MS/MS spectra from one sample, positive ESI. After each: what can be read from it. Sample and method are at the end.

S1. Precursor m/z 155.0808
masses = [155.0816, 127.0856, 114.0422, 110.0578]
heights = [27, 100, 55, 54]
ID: Tentatively Cyclo-prolylglycine, O=C1NCC(=O)N2CCCC12 or a related isomer (C7H10N2O2, [M+H]+). tR 23 s.
Ranked candidates for C7H10N2O2 [M+H]+: Cyclo-prolylglycine, O=C1NCC(=O)N2CCCC12 (34%); 3-prop-2-enylpiperazine-2,5-dione, C=CCC1NC(=O)CNC1=O (14%); other (52%)
Assigned peaks: 127.0856 C6H11N2O+ (loss of CO); 155.0816 C7H11N2O2+ precursor

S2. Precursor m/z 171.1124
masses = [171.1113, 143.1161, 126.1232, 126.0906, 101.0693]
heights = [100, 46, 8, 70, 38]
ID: Composition C8H15N2O2+; not identified further. A better scan would help confirm this. tR 84 s.

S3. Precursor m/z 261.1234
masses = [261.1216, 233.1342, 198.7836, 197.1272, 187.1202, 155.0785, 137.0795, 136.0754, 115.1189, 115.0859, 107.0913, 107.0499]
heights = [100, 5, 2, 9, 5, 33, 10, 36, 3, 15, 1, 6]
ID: Tentatively cyclo(tyrosyl-prolyl), O=C1NC(Cc2ccc(O)cc2)C(=O)N2CCCC12 or a related isomer (C14H16N2O3, [M+H]+). tR 90 s.

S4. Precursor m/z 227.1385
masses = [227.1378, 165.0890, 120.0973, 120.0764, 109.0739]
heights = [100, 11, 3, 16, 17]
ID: Tentative composition C11H19N2O3+. A better scan would help confirm this. tR 93 s.

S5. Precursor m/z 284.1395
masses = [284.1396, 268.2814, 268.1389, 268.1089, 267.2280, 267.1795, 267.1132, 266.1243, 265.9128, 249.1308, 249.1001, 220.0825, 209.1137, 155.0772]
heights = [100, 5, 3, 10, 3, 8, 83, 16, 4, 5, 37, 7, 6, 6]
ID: C16H18N3O2+; most likely C16H17N3O2 as [M+H]+. No structure assigned. A better scan would help confirm this. tR 109 s.
Assigned peaks: 249.1001 C16H13N2O+ (loss of H2O + NH3); 267.1132 C16H15N2O2+ (loss of NH3); 268.1089 C15H14N3O2+ (loss of CH4); 284.1396 C16H18N3O2+ precursor

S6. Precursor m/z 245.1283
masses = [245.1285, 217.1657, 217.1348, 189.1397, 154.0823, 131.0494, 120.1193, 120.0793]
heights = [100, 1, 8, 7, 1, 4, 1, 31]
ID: Composition C14H17N2O2+; not identified further. A better scan would help confirm this. tR 120 s.

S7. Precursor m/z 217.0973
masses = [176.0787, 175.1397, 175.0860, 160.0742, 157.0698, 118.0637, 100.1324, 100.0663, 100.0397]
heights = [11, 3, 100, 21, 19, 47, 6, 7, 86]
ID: C12H13N2O2+; most likely C12H12N2O2 as [M+H]+. No structure assigned. A better scan would help confirm this. tR 123 s.
Ranked candidates for C12H12N2O2 [M+H]+: N-Acetyl-beta-oxotryptamine, CC(=O)NCC(=O)c1c[nH]c2ccccc12 (46%); C#Cc1ccccc1NC(=O)CNC(C)=O (in silico) (4%); other (50%)
Assigned peaks: 100.0397 C4H6NO2+ (loss of C8H7N); 118.0637 C8H8N+ (loss of C4H5NO2); 160.0742 C10H10NO+ (loss of C2H3NO); 175.0860 C10H11N2O+ (loss of C2H2O)

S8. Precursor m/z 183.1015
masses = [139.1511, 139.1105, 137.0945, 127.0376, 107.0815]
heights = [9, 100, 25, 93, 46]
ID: C10H15O3+; most likely C10H14O3 as [M+H]+. No structure assigned. tR 130 s.
Ranked candidates for C10H14O3 [M+H]+: 5-(Tert-butyl)-2-methyl-3-furoic acid, Cc1oc(C(C)(C)C)cc1C(=O)O (12%); 5-butyl-2-methylfuran-3-carboxylic acid, CCCCc1cc(C(=O)O)c(C)o1 (5%); other (83%)
Assigned peaks: 127.0376 C6H7O3+ (loss of C4H8); 139.1105 C9H15O+ (loss of CO2)

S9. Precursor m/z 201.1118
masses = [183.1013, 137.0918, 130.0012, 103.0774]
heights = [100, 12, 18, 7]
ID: Tentative composition C10H17O4+. A better scan would help confirm this. tR 138 s.
Assigned peaks: 183.1013 C10H15O3+ (loss of H2O)

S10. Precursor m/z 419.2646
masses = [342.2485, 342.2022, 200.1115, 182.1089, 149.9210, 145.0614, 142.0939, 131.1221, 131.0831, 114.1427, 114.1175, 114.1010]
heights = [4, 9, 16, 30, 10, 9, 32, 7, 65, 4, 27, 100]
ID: Composition C22H35N4O4+; not identified further. A better scan would help confirm this. tR 164 s.

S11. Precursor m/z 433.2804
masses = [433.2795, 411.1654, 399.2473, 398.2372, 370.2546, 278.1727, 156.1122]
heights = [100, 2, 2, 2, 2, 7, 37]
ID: Tentative composition C23H37N4O4+. tR 170 s.
Assigned peaks: 156.1122 C7H14N3O+; 433.2795 C23H37N4O4+ precursor

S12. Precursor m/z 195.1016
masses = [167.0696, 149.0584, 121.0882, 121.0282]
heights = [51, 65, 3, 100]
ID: C11H15O3+; most likely C11H14O3 as [M+H]+. No structure assigned. tR 227 s.
Assigned peaks: 121.0282 C7H5O2+ (loss of C4H10O); 149.0584 C9H9O2+ (loss of C2H6O); 167.0696 C9H11O3+ (loss of C2H4)

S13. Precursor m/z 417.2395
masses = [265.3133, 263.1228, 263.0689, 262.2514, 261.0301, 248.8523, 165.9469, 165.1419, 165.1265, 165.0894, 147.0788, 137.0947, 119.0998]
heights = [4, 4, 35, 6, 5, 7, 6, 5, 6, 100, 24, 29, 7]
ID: Tentative composition C21H38O6P+. A better scan would help confirm this. tR 307 s.

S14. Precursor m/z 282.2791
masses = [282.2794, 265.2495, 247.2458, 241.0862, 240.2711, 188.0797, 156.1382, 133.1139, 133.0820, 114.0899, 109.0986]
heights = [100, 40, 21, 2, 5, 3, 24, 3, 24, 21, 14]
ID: Composition C18H36NO+; not identified further. tR 316 s.

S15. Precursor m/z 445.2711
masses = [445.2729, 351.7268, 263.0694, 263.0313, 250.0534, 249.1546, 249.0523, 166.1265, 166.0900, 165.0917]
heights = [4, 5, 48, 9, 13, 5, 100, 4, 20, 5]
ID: Tentatively Salinipostin E, CCCCCCCCCCCCCOP1(=O)OCC2COC(=O)C2=C(CC(C)C)O1 or a related isomer (C23H41O6P, [M+H]+). A better scan would help confirm this. tR 332 s.
Ranked candidates for C23H41O6P [M+H]+: Salinipostin C, CCCCCCCCCCCCCOP1(=O)OCC2COC(=O)C2=C(CCCC)O1 (17%); Salinipostin E, CCCCCCCCCCCCCOP1(=O)OCC2COC(=O)C2=C(CC(C)C)O1 (17%); other (66%)
Assigned peaks: 165.0917 C10H13O2+; 249.0523 C9H14O6P+ (loss of C14H28); 263.0694 C10H16O6P+ (loss of C13H26); 445.2729 C23H42O6P+ precursor

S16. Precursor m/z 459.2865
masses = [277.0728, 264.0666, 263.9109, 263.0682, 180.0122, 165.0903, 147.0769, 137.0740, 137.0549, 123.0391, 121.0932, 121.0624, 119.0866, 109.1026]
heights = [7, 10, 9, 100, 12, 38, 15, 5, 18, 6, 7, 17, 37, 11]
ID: C24H44O6P+; most likely C24H43O6P as [M+H]+. No structure assigned. tR 339 s.
Ranked candidates for C24H43O6P [M+H]+: Salinipostin D, CCCCCCCCCCCCCCOP1(=O)OCC2COC(=O)C2=C(CC(C)C)O1 (30%); Salinipostin B, CCCCCCCCCCCCCCOP1(=O)OCC2COC(=O)C2=C(CCCC)O1 (26%); other (44%)
Assigned peaks: 165.0903 C10H13O2+; 263.0682 C10H16O6P+ (loss of C14H28)

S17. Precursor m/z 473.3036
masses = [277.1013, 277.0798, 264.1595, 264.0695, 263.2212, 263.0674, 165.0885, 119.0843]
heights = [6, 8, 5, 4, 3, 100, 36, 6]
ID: Tentatively Salinipostin A, CCCCCCCCCCCCCCCOP1(=O)OCC2COC(=O)C2=C(CCCC)O1 or a related isomer (C25H45O6P, [M+H]+). A better scan would help confirm this. tR 349 s.
Ranked candidates for C25H45O6P [M+H]+: Salinipostin A, CCCCCCCCCCCCCCCOP1(=O)OCC2COC(=O)C2=C(CCCC)O1 (60%); other (40%)
Assigned peaks: 119.0843 C9H11+; 263.0674 C10H16O6P+

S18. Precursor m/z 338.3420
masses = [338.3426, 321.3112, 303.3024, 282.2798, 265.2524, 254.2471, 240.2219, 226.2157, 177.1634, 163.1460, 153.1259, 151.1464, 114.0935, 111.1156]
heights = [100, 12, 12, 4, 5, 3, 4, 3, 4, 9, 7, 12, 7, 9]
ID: Composition C22H44NO+; not identified further. tR 369 s.

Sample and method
Species: Salinispora pacifica
Mass spectrometer: 6520 Quadrupole Time-of-Flight LC/MS
Preparation in this study: Cultures grown in A1 medium, extracted with ethyl acetate at day 7 and 12; LC-MS on an Agilent 6520 Q-TOF, positive ionization.
Setting: isolation site: Puerto Vallarta
Extract: ethyl acetate
Time: day 7
Strain: CNY_498
Medium: A1 medium
Study: Salinispora chemotyping project
Accession: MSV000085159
